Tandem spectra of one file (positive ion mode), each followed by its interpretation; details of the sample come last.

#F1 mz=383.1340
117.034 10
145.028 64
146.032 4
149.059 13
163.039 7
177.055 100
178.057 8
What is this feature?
[M+H]+ of C18H22O9; a weak lead is Methyl 3-O-feruloylquinate, COC(=O)C1(O)CC(O)C(O)C(OC(=O)C=Cc2ccc(O)c(OC)c2)C1 or something close to it. Retention 3.5 min.
Peak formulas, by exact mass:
  117.034: C8H5O+
  145.028: C9H5O2+
  149.059: C9H9O2+
  177.055: C10H9O3+
Possible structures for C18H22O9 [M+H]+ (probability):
  0.20 Methyl 3-O-feruloylquinate, COC(=O)C1(O)CC(O)C(O)C(OC(=O)C=Cc2ccc(O)c(OC)c2)C1
  0.11 COC(=O)C1(O)CC(O)C(OC(=O)C=Cc2ccc(O)c(OC)c2)C(O)C1
  0.69 none of these

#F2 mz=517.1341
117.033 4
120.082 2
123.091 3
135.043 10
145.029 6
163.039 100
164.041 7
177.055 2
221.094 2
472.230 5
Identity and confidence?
C25H25O12+; most likely C25H24O12 as [M+H]+. No structure assigned. This scan alone may not settle the call. Retention 4.1 min.
Peak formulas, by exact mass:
  135.043: C8H7O2+
  145.029: C9H5O2+
Possible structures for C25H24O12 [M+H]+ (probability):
  0.14 Isochlorogenic acid A, O=C(C=Cc1ccc(O)c(O)c1)OC1CC(O)(C(=O)O)CC(OC(=O)C=Cc2ccc(O)c(O)c2)C1O
  0.08 3,4-di-O-caffeoylquinic acid, O=C(C=Cc1ccc(O)c(O)c1)OC1CC(O)(C(=O)O)CC(O)C1OC(=O)C=Cc1ccc(O)c(O)c1
  0.05 Cynarin, O=C(C=Cc1ccc(O)c(O)c1)OC1CC(OC(=O)C=Cc2ccc(O)c(O)c2)(C(=O)O)CC(O)C1O
  0.05 O=C(C=Cc1ccc(O)c(O)c1)OC1CCC(OC(=O)C=Cc2ccc(O)c(O)c2)(C(=O)O)C(O)C1O
  0.03 O=C(C=Cc1ccc(O)c(O)c1)OC1CC(O)(C(=O)O)CC(O)C1OC(=O)C=Cc1cc(O)cc(O)c1
  0.65 none of these

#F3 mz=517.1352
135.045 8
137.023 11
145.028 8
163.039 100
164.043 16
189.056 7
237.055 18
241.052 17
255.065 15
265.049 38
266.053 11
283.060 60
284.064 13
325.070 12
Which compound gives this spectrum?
[M+H]+ of C25H24O12; a weak lead is Isochlorogenic acid A, O=C(C=Cc1ccc(O)c(O)c1)OC1CC(O)(C(=O)O)CC(OC(=O)C=Cc2ccc(O)c(O)c2)C1O or something close to it. Retention 3.6 min.
Peak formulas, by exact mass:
  135.045: C8H7O2+
  137.023: C7H5O3+
  145.028: C9H5O2+
  189.056: C11H9O3+
  237.055: C15H9O3+
  255.065: C15H11O4+
  265.049: C16H9O4+
  283.060: C16H11O5+
  325.070: C18H13O6+ (C7H12O6 lost)
Possible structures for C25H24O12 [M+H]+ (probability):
  0.08 O=C(C=Cc1ccc2c(c1)OC(=O)CC(c1ccc(O)c(O)c1)O2)OC1CC(O)(C(=O)O)CC(O)C1O (in silico)
  0.07 Cynarin, O=C(C=Cc1ccc(O)c(O)c1)OC1CC(OC(=O)C=Cc2ccc(O)c(O)c2)(C(=O)O)CC(O)C1O
  0.06 3,4-di-O-caffeoylquinic acid, O=C(C=Cc1ccc(O)c(O)c1)OC1CC(O)(C(=O)O)CC(O)C1OC(=O)C=Cc1ccc(O)c(O)c1
  0.05 Isochlorogenic acid A, O=C(C=Cc1ccc(O)c(O)c1)OC1CC(O)(C(=O)O)CC(OC(=O)C=Cc2ccc(O)c(O)c2)C1O
  0.74 none of these

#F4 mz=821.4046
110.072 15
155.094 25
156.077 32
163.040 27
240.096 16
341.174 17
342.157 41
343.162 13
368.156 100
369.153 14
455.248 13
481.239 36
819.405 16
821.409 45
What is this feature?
Tentative composition C38H53N12O9+. Retention 3.7 min.
Peak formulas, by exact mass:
  110.072: C5H8N3+
  156.077: C6H10N3O2+
  341.174: C21H25O4+
  342.157: C17H20N5O3+
  368.156: C15H22N5O6+
  481.239: C17H29N12O5+
  821.409: C38H53N12O9+ (precursor)

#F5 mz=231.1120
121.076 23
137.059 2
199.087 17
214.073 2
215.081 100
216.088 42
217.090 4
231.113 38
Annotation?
C13H15N2O2+; most likely C13H14N2O2 as [M+H]+. No structure assigned. Retention 4.0 min.
Peak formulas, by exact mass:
  121.076: C7H9N2+ (C6H6O2 lost)
  199.087: C12H11N2O+ (CH4O lost)
  215.081: C12H11N2O2+ (CH4 lost)
  231.113: C13H15N2O2+ (precursor)
Possible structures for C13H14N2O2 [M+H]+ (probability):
  0.08 2-methoxy-4-[(E)-2-(5-methyl-1H-pyrazol-3-yl)ethenyl]phenol, COc1cc(C=Cc2cc(C)[nH]n2)ccc1O
  0.05 3-methoxy-4-[(E)-2-(5-methyl-1H-pyrazol-3-yl)ethenyl]phenol, COc1cc(O)ccc1C=Cc1cc(C)[nH]n1
  0.04 2-methoxy-5-[2-(5-methyl-1H-pyrazol-3-yl)ethenyl]phenol, COc1ccc(C=Cc2cc(C)[nH]n2)cc1O
  0.83 none of these

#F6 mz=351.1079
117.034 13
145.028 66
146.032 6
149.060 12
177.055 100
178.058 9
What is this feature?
Ion formula C17H19O8+; adduct and structure open. Retention 3.9 min.
Peak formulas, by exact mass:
  117.034: C8H5O+
  145.028: C9H5O2+
  149.060: C9H9O2+
  177.055: C10H9O3+ (C7H10O5 lost)
Possible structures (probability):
  0.30 3-O-Feruloylquinic acid, COc1cc(C=CC(=O)OC2CC(O)(C(=O)O)CC(O)C2O)ccc1O as [M+H-H2O]+
  0.10 3-Feruloyl-1,5-quinolactone, COc1cc(C=CC(=O)OC2CC3(O)CC(OC3=O)C2O)ccc1O as [M+H]+
  0.08 4-Feruloyl-1,5-quinolactone, COc1cc(C=CC(=O)OC2C(O)CC3(O)CC2OC3=O)ccc1O as [M+H]+
  0.07 4-Feruloylquinic acid, COc1cc(C=CC(=O)OC2C(O)CC(O)(C(=O)O)CC2O)ccc1O as [M+H-H2O]+
  0.04 COc1cc(C=CC(=O)OC2CC(C(=O)O)=CC(O)C2O)ccc1O as [M+H]+
  0.41 none of these

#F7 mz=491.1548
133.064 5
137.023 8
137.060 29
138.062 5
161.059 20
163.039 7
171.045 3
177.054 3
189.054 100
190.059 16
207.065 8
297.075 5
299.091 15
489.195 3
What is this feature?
Tentative composition C24H27O11+. Retention 4.0 min.
Peak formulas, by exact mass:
  133.064: C9H9O+
  137.023: C7H5O3+
  137.060: C8H9O2+
  161.059: C10H9O2+
  189.054: C11H9O3+
  207.065: C11H11O4+
  297.075: C17H13O5+ (C7H14O6 lost)
  299.091: C17H15O5+ (C7H12O6 lost)

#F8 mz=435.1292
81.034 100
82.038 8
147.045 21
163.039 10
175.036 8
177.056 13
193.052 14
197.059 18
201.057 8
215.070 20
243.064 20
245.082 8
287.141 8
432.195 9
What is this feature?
Ion formula C21H23O10+; adduct and structure open. This scan alone may not settle the call. Retention 3.9 min.
Peak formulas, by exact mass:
  81.034: C5H5O+
  147.045: C9H7O2+
  197.059: C13H9O2+
  215.070: C13H11O3+

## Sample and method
Source given for the study: food metagenome
MS platform: maXis
Extract: ethanol
Method: C18 reversed-phase UHPLC, maXis Impact, positive mode
Material: coffee
Title: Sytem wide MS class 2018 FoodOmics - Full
